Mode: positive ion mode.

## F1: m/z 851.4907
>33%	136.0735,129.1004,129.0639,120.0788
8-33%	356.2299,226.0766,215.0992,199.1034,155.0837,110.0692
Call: No formula scored well. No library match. RT 390 s.

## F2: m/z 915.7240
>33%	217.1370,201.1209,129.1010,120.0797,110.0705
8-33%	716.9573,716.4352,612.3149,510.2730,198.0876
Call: Small ions: 120.0797 C8H10N+. Commonly read as 120.0797 (phenylalanine immonium), though other structures fit. No formula scored well. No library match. RT 400 s.

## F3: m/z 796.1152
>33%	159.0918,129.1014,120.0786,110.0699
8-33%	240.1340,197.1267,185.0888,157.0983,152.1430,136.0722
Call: Small ions: 152.1430 C10H18N+. No formula scored well. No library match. RT 401 s.

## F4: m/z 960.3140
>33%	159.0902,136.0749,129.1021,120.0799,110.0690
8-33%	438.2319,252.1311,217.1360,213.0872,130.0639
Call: Small ions: 159.0902 C10H11N2+, 130.0639 C9H8N+, 129.1021 C6H13N2O+, 120.0799 C8H10N+. Commonly read as 159.0902 (tryptophan immonium), 130.0639 (indole methylene), 120.0799 (phenylalanine immonium), though other structures fit. No formula scored well. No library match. RT 408 s.

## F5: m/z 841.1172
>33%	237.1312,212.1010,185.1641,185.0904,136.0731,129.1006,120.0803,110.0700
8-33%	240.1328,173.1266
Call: Small ions: 120.0803 C8H10N+. Commonly read as 120.0803 (phenylalanine immonium), though other structures fit. No formula scored well. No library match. RT 412 s.

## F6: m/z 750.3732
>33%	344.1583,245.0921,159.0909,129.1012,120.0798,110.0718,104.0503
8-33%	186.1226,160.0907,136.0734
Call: Small ions: 120.0798 C8H10N+. Commonly read as 120.0798 (phenylalanine immonium), though other structures fit. No formula scored well. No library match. RT 416 s.

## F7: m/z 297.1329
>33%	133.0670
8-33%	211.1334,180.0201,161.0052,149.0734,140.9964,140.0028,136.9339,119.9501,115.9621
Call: Mass differences fit C3H2O3 to 211.1334. No formula scored well. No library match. RT 445 s.

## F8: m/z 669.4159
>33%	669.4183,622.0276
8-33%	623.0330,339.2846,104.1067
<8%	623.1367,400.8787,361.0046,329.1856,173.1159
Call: Small ions: 104.1067 C5H14NO+. No formula scored well. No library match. RT 536 s.

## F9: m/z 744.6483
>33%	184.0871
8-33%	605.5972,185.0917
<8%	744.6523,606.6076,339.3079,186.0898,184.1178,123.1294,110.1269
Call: Ion formula probably C47H86NO5+. RT 750 s.
Fragment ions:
  744.6523 = C47H86NO5+ precursor
  605.5972 = C44H77+

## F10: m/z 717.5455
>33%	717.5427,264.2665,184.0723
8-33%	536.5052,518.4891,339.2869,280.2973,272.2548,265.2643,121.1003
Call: Small ions: 121.1003 C9H13+. No formula scored well. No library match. RT 766 s.

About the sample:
Source: Homo sapiens
Acquired on: maXis
This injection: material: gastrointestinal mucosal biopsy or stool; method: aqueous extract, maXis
Dataset: Human dataset
Repository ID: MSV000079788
